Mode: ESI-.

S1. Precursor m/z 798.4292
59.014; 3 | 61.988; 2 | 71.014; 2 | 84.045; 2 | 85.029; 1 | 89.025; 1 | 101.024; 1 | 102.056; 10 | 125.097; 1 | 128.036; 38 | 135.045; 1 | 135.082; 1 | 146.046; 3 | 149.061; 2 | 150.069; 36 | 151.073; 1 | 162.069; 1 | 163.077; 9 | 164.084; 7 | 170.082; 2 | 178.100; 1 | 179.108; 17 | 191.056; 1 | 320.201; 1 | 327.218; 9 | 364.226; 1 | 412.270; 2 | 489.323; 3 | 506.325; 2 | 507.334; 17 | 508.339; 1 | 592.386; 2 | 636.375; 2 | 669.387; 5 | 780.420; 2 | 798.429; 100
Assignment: Precursor loses C5H7NO3 to 669.387. Fragments with one fitting formula: 146.046 C5H8NO4-, 128.036 C5H6NO3-, 102.056 C4H8NO2-, 84.045 C4H6NO-, 71.014 C3H3O2-, 59.014 C2H3O2-. Energy setting: 27.5.

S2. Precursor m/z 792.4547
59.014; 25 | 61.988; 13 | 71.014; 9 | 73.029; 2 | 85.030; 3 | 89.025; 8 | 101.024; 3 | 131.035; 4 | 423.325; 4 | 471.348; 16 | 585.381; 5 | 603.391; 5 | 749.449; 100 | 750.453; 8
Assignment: Precursor loses HNCO to 749.449. Fragments with one fitting formula: 89.025 C3H5O3-, 71.014 C3H3O2-, 59.014 C2H3O2-. Energy setting: 27.5.

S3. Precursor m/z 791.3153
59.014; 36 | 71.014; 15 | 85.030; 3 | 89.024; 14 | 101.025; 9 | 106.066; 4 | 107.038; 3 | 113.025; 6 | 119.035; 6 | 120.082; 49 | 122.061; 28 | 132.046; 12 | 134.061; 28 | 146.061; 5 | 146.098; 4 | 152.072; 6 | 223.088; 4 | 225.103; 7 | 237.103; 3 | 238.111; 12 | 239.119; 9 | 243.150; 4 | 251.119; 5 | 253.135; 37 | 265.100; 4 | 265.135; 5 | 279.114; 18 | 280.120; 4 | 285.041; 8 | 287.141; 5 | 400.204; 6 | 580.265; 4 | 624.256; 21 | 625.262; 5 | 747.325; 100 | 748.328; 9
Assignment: Precursor loses CO2 to 747.325. Fragments with one fitting formula: 152.072 C8H10NO2-, 122.061 C7H8NO-, 120.082 C8H10N-, 113.025 C5H5O3-, 101.025 C4H5O3-, 89.024 C3H5O3-, 71.014 C3H3O2-, 59.014 C2H3O2-. Energy setting: 27.5.

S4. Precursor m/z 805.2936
59.014; 3 | 109.030; 2 | 137.025; 20 "C7H5O3-" | 151.004; 3 | 165.019; 100 "C8H5O4-" | 166.027; 9 | 179.035; 14 "C9H7O4-" | 180.043; 60 "C9H8O4-•" | 181.051; 12 "C9H9O4-" | 194.059; 2 | 195.030; 3 | 195.066; 69 "C10H11O4-" | 210.053; 13 "C10H10O5-•" | 225.077; 90 "C11H13O5-" | 226.081; 2 | 387.145; 4 "C21H23O7-" | 417.156; 22 "C22H25O8-" | 595.219; 4 | 643.241; 12 "C33H39O13-"
Assignment: Tentatively COc1cc(C(O)C(CO)Oc2c(OC)cc(C3OCC4C(c5cc(OC)c(OC6OC(CO)C(O)C(O)C6O)c(OC)c5)OCC34)cc2OC)cc(OC)c1O or a related isomer (C39H50O18, [M-H]-). Energy setting: 27.5.

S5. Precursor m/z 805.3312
59.014; 42 "C2H3O2-" | 61.988; 8 | 71.014; 19 "C3H3O2-" | 85.029; 4 "C4H5O2-" | 89.025; 12 "C3H5O3-" | 101.025; 12 "C4H5O3-" | 106.067; 5 "C7H8N-" | 113.025; 6 "C5H5O3-" | 119.035; 4 | 120.082; 11 "C8H10N-" | 122.061; 21 "C7H8NO-" | 134.061; 27 "C8H8NO-" | 152.071; 4 "C8H10NO2-" | 190.052; 5 "C10H8NO3-" | 223.088; 4 | 237.103; 5 "C15H13N2O-" | 239.119; 7 "C15H15N2O-" | 251.082; 4 | 251.119; 6 "C16H15N2O-" | 263.083; 4 | 264.091; 7 | 265.099; 11 "C16H13N2O2-" | 277.098; 7 "C17H13N2O2-" | 279.114; 24 "C17H15N2O2-" | 291.114; 7 "C18H15N2O2-" | 292.122; 5 | 323.105; 4 | 384.172; 4 "C24H22N3O2-" | 472.187; 4 | 490.199; 8 "C27H28N3O6-" | 650.237; 10 | 651.243; 9 "C35H39O12-" | 682.264; 13 | 773.305; 100 "C40H45N4O12- (loss of CH4O)" | 774.308; 9 | 805.330; 45 "C41H49N4O13- (precursor)"
Assignment: Tentatively C=CC1=C(C)C(Cc2[nH]c(C3c4[nH]c(Cc5[nH]c(C=O)c(C)c5CCOC5OC(CO)C(O)C(O)C5O)c(C)c4C(=O)C3C(=O)OC)c(CCC(=O)O)c2C)NC1=O or a related isomer (C41H50N4O13, [M-H]-). Energy setting: 27.5.
Chance of each structure for C41H50N4O13 [M-H]-: C=CC1=C(C)C(Cc2[nH]c(C3c4[nH]c(Cc5[nH]c(C=O)c(C)c5CCOC5OC(CO)C(O)C(O)C5O)c(C)c4C(=O)C3C(=O)OC)c(CCC(=O)O)c2C)NC1=O (0.62) | none of these (0.38)

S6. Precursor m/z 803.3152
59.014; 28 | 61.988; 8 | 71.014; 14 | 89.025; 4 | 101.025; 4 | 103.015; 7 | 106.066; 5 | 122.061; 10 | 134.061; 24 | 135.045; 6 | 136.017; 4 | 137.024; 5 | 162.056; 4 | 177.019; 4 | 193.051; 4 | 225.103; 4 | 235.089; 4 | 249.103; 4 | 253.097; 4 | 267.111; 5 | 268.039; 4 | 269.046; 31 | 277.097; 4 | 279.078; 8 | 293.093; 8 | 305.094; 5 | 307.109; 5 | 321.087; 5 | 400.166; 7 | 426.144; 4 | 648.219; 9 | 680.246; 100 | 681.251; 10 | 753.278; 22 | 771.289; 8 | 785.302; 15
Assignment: Fragments with one fitting formula: 122.061 C7H8NO-, 71.014 C3H3O2-, 59.014 C2H3O2-. Energy setting: 27.5.

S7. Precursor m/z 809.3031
93.035; 5 "C6H5O-" | 121.030; 6 "C7H5O2-" | 122.038; 19 "C7H6O2-•" | 136.017; 4 | 137.025; 3 | 149.025; 19 "C8H5O3-" | 150.032; 100 "C8H6O3-•" | 151.040; 7 "C8H7O3-" | 164.048; 4 | 165.056; 94 "C9H9O3-" | 166.027; 5 | 179.072; 5 "C10H11O3-" | 180.043; 8 | 181.051; 6 "C9H9O4-" | 195.066; 65 "C10H11O4-" | 387.145; 3 | 417.156; 8 "C22H25O8-" | 565.208; 10 "C31H33O10-" | 613.233; 3
Assignment: Tentatively COc1cc(C(O)C(CO)Oc2c(OC)cc(C3OCC4C(c5cc(OC)c(OC(CO)C(O)c6ccc(O)c(OC)c6)c(OC)c5)OCC34)cc2OC)ccc1O or a related isomer (C42H50O16, [M-H]-). Energy setting: 27.5.
Chance of each structure for C42H50O16 [M-H]-: COc1cc(C(O)C(CO)Oc2c(OC)cc(C3OCC4C(c5cc(OC)c(OC(CO)C(O)c6ccc(O)c(OC)c6)c(OC)c5)OCC34)cc2OC)ccc1O (0.17) | COc1cc(C(O)C(CO)Oc2ccc(C(O)C(CO)Oc3c(OC)cc(C4OCC5C(c6cc(OC)c(O)c(OC)c6)OCC45)cc3OC)cc2OC)ccc1O (0.08) | COc1cc(C(O)C(CO)Oc2c(OC)cc(C3OCC4C(c5cc(OC)c(OC(CO)C(O)c6cccc(O)c6OC)c(OC)c5)OCC34)cc2OC)ccc1O (0.03) | none of these (0.72)

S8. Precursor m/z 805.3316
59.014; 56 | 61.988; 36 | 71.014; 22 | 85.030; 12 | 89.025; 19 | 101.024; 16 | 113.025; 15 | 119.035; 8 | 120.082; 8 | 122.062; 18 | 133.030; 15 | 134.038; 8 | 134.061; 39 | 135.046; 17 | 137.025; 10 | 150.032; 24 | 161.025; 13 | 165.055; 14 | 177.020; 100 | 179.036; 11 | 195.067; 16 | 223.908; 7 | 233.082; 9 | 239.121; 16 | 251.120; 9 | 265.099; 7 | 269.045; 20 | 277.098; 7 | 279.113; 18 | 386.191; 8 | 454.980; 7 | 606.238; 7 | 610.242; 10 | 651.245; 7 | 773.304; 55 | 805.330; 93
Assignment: Precursor loses CH4O to 773.304. Fragments with one fitting formula: 122.062 C7H8NO-, 120.082 C8H10N-, 113.025 C5H5O3-, 101.024 C4H5O3-, 89.025 C3H5O3-, 85.030 C4H5O2-, 71.014 C3H3O2-, 59.014 C2H3O2-. Possible markers: 89.025 (lactate). Energy setting: 27.5.

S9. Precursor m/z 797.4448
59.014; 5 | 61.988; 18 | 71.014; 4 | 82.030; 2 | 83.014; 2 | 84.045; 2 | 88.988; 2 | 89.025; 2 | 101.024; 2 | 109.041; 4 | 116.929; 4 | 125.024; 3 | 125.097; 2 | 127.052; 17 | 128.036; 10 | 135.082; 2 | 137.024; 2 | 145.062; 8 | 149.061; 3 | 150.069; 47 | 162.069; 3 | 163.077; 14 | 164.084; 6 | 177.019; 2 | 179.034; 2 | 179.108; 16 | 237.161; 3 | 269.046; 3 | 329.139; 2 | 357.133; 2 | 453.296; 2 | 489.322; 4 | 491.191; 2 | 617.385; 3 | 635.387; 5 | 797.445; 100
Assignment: Fragments with one fitting formula: 145.062 C5H9N2O3-, 128.036 C5H6NO3-, 127.052 C5H7N2O2-, 109.041 C5H5N2O-, 101.024 C4H5O3-, 89.025 C3H5O3-, 71.014 C3H3O2-, 59.014 C2H3O2-. Energy setting: 27.5.

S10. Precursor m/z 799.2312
71.014; 6 "C3H3O2-" | 85.066; 8 "C5H9O-" | 108.022; 100 "C6H4O2-•" | 109.030; 49 "C6H5O2-" | 115.040; 9 "C5H7O3-" | 121.030; 7 "C7H5O2-" | 122.037; 6 | 123.045; 14 "C7H7O2-" | 135.009; 5 | 149.025; 17 "C8H5O3-" | 150.032; 27 "C8H6O3-•" | 152.012; 100 "C7H4O4-•" | 153.020; 50 "C7H5O4-" | 161.024; 5 "C9H5O3-" | 164.048; 5 | 165.020; 11 "C8H5O4-" | 165.056; 28 "C9H9O3-" | 166.026; 6 | 166.064; 8 | 167.035; 37 "C8H7O4-" | 179.035; 7 "C9H7O4-" | 180.043; 12 "C9H8O4-•" | 190.027; 6 | 195.066; 31 "C10H11O4-" | 225.076; 7 | 297.062; 12 "C13H13O8-" | 299.129; 7 "C18H19O4-" | 311.077; 19 "C14H15O8-" | 329.140; 9 "C19H21O5-" | 343.119; 27 "C19H19O6-" | 373.128; 8 | 433.076; 5 | 465.104; 78 "C21H21O12-" | 479.119; 24 "C22H23O12-" | 637.217; 13 | 799.231; 55 "C35H43O21- (precursor)"
Assignment: Best ion formula, uncertain: C35H43O21-. Energy setting: 27.5.

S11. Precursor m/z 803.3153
59.014; 47 "C2H3O2-" | 69.053; 9 | 71.014; 20 "C3H3O2-" | 80.051; 5 "C5H6N-" | 85.030; 4 | 89.024; 11 "C3H5O3-" | 101.025; 8 "C4H5O3-" | 106.066; 4 "C7H8N-" | 113.024; 5 "C5H5O3-" | 119.035; 3 | 122.061; 12 "C7H8NO-" | 132.045; 4 "C8H6NO-" | 134.061; 38 "C8H8NO-" | 148.040; 3 | 152.072; 4 | 160.065; 3 | 213.104; 20 "C13H13N2O-" | 239.119; 16 "C15H15N2O-" | 241.136; 8 "C15H17N2O-" | 251.119; 4 "C16H15N2O-" | 269.046; 4 "C15H9O5-" | 285.125; 28 "C16H17N2O3-" | 343.133; 3 | 357.146; 3 | 358.156; 13 "C22H20N3O2-" | 370.118; 3 | 384.132; 7 "C17H22NO9-" | 398.151; 5 "C24H20N3O3-" | 400.167; 13 "C24H22N3O3-" | 412.166; 6 "C25H22N3O3-" | 475.171; 4 "C23H27N2O9-" | 685.283; 5 | 727.297; 20 "C39H43N4O10- (loss of C2H4O3)" | 771.288; 100 "C40H43N4O12- (loss of CH4O)" | 772.289; 13 | 803.316; 46 "C41H47N4O13- (precursor)"
Assignment: Tentatively Ep-PxB-5, C=CC1=C(C)C(=Cc2[nH]c(C3c4[nH]c(Cc5[nH]c(C=O)c(C)c5CCOC5OC(CO)C(O)C(O)C5O)c(C)c4C(=O)C3C(=O)OC)c(CCC(=O)O)c2C)NC1=O or a related isomer (C41H48N4O13, [M-H]-). Energy setting: 27.5.
Chance of each structure for C41H48N4O13 [M-H]-: Ep-PxB-5, C=CC1=C(C)C(=Cc2[nH]c(C3c4[nH]c(Cc5[nH]c(C=O)c(C)c5CCOC5OC(CO)C(O)C(O)C5O)c(C)c4C(=O)C3C(=O)OC)c(CCC(=O)O)c2C)NC1=O (0.51) | none of these (0.49)

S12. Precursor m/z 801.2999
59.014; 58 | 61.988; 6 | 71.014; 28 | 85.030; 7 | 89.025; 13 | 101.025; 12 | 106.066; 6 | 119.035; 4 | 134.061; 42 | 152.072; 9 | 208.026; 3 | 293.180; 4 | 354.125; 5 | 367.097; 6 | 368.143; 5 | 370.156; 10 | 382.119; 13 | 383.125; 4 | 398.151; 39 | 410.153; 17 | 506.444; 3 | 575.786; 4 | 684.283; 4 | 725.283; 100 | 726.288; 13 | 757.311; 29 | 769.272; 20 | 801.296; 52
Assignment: Precursor loses CO2 to 757.311. Fragments with one fitting formula: 152.072 C8H10NO2-, 106.066 C7H8N-, 101.025 C4H5O3-, 89.025 C3H5O3-, 85.030 C4H5O2-, 71.014 C3H3O2-, 59.014 C2H3O2-. Energy setting: 27.5.

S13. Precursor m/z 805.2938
109.030; 4 "C6H5O2-" | 123.045; 2 | 137.025; 27 "C7H5O3-" | 150.033; 3 | 151.004; 7 | 151.040; 5 "C8H7O3-" | 152.012; 2 | 152.048; 3 | 153.056; 2 | 164.012; 2 | 165.019; 100 "C8H5O4-" | 165.056; 4 | 166.027; 21 "C8H6O4-•" | 167.035; 3 | 179.035; 20 "C9H7O4-" | 180.043; 52 "C9H8O4-•" | 181.051; 24 "C9H9O4-" | 194.059; 3 | 195.030; 3 | 195.066; 62 "C10H11O4-" | 205.051; 4 | 207.067; 2 | 210.054; 9 | 220.074; 4 | 225.077; 50 "C11H13O5-" | 387.108; 3 | 387.153; 3 | 402.133; 3 | 403.140; 2 | 416.149; 3 | 417.156; 38 "C22H25O8-" | 435.130; 2 | 595.219; 43 "C32H35O11-" | 596.225; 3 | 643.240; 22 "C33H39O13-"
Assignment: Tentatively COc1cc(C(O)C(CO)Oc2c(OC)cc(C3OCC4C(c5cc(OC)c(OC6OC(CO)C(O)C(O)C6O)c(OC)c5)OCC34)cc2OC)cc(OC)c1O or a related isomer (C39H50O18, [M-H]-). Energy setting: 27.5.

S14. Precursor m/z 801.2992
59.014; 54 "C2H3O2-" | 61.988; 11 | 71.014; 34 "C3H3O2-" | 73.029; 11 "C3H5O2-" | 85.029; 17 "C4H5O2-" | 89.024; 11 "C3H5O3-" | 101.024; 25 "C4H5O3-" | 113.025; 12 "C5H5O3-" | 116.050; 9 "C8H6N-" | 134.061; 34 "C8H8NO-" | 155.111; 9 | 158.024; 18 | 160.040; 30 "C9H6NO2-" | 161.045; 10 | 169.977; 7 | 190.051; 45 "C10H8NO3-" | 192.067; 21 "C10H10NO3-" | 229.099; 26 "C13H13N2O2-" | 241.099; 22 "C14H13N2O2-" | 255.115; 11 "C15H15N2O2-" | 257.129; 21 "C15H17N2O2-" | 269.045; 43 "C15H9O5-" | 277.098; 11 "C17H13N2O2-" | 281.092; 20 "C16H13N2O3-" | 283.108; 38 "C16H15N2O3-" | 305.092; 23 "C18H13N2O3-" | 337.119; 25 "C19H17N2O4-" | 378.370; 8 | 403.152; 9 "C20H23N2O7-" | 487.171; 10 "C24H27N2O9-" | 517.183; 21 "C25H29N2O10-" | 519.195; 24 | 725.286; 14 "C39H41N4O10- (loss of C2H4O3)" | 769.275; 100 "C40H41N4O12- (loss of CH4O)" | 770.276; 16 | 801.298; 74 "C41H45N4O13- (precursor)"
Assignment: Best ion formula, uncertain: C41H45N4O13-. Energy setting: 27.5.

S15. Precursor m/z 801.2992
59.014; 36 "C2H3O2-" | 71.014; 24 "C3H3O2-" | 73.029; 12 "C3H5O2-" | 85.029; 10 "C4H5O2-" | 89.024; 12 "C3H5O3-" | 101.024; 14 "C4H5O3-" | 113.024; 11 "C5H5O3-" | 116.051; 8 "C8H6N-" | 122.061; 10 "C7H8NO-" | 130.030; 8 | 134.061; 31 "C8H8NO-" | 158.025; 23 | 160.040; 20 "C9H6NO2-" | 190.051; 45 "C10H8NO3-" | 192.067; 21 "C10H10NO3-" | 229.098; 27 "C13H13N2O2-" | 241.098; 18 "C14H13N2O2-" | 257.130; 20 "C15H17N2O2-" | 269.045; 12 "C15H9O5-" | 277.097; 10 "C17H13N2O2-" | 281.094; 21 "C16H13N2O3-" | 283.109; 45 "C16H15N2O3-" | 305.093; 18 "C18H13N2O3-" | 309.089; 8 | 337.120; 27 "C19H17N2O4-" | 343.130; 9 "C18H19N2O5-" | 403.150; 12 | 485.156; 8 "C24H25N2O9-" | 487.172; 9 "C24H27N2O9-" | 517.184; 17 "C25H29N2O10-" | 519.198; 18 "C25H31N2O10-" | 568.230; 8 "C29H34N3O9-" | 725.282; 11 "C39H41N4O10- (loss of C2H4O3)" | 769.273; 100 "C40H41N4O12- (loss of CH4O)" | 770.275; 9 | 801.299; 44 "C41H45N4O13- (precursor)"
Assignment: C41H45N4O13-; most likely C41H46N4O13 as [M-H]-. No structure assigned. Energy setting: 27.5.

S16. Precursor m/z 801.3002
59.014; 28 "C2H3O2-" | 61.988; 13 | 71.014; 17 "C3H3O2-" | 73.030; 6 "C3H5O2-" | 85.030; 8 "C4H5O2-" | 87.009; 9 "C3H3O3-" | 89.025; 8 "C3H5O3-" | 101.025; 9 "C4H5O3-" | 113.025; 6 "C5H5O3-" | 134.062; 17 "C8H8NO-" | 150.069; 29 "C9H10O2-•" | 158.025; 10 | 160.040; 10 "C9H6NO2-" | 163.077; 7 "C10H11O2-" | 164.084; 8 | 179.108; 15 "C11H15O2-" | 190.051; 22 "C10H8NO3-" | 192.067; 9 "C10H10NO3-" | 229.098; 7 "C13H13N2O2-" | 241.099; 12 "C14H13N2O2-" | 257.130; 12 "C15H17N2O2-" | 277.098; 5 "C17H13N2O2-" | 281.093; 9 "C16H13N2O3-" | 283.109; 16 "C16H15N2O3-" | 305.094; 13 | 327.219; 16 | 337.120; 16 | 343.130; 5 "C18H19N2O5-" | 403.151; 8 | 506.326; 14 | 507.335; 19 | 517.182; 10 "C25H29N2O10-" | 519.198; 11 | 669.386; 100 | 769.274; 47 "C40H41N4O12- (loss of CH4O)" | 770.280; 7
Assignment: Best ion formula, uncertain: C41H45N4O13-. Energy setting: 27.5.

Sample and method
Species named by the depositors: Clematis chinensis
Mass spectrometer: Q Exactive
Study: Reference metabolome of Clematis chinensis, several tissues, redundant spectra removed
